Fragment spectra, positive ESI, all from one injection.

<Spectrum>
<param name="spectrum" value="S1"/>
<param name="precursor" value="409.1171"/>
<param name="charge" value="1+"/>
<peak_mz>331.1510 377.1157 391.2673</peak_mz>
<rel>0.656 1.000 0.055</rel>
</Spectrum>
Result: Reads as metal adduct ion. A better scan would help confirm this. Estimated probability 0.79. Observed at 262 s.

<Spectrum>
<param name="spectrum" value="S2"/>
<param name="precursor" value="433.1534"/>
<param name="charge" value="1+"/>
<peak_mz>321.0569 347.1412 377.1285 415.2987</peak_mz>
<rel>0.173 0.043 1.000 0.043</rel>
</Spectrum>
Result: Candidate ion formulas, none certain: C20H25N4O5S+ 0.53. If right, neutral C20H24N4O5S, [M+H]+. Observed at 263 s.

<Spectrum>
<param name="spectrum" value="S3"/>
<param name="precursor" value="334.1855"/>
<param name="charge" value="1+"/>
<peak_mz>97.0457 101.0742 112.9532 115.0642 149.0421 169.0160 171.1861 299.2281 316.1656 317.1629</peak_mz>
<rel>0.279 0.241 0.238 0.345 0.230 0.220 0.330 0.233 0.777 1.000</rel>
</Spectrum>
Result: Ion formula C15H28NO7+; adduct and structure open. A better scan would help confirm this. Observed at 263 s.

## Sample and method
Organism or sample type: Homo sapiens
Instrument: LTQ Velos ETD
Material: blood plasma
Clinical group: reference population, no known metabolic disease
Method: LC-MS/MS lipidomics positive mode
Project: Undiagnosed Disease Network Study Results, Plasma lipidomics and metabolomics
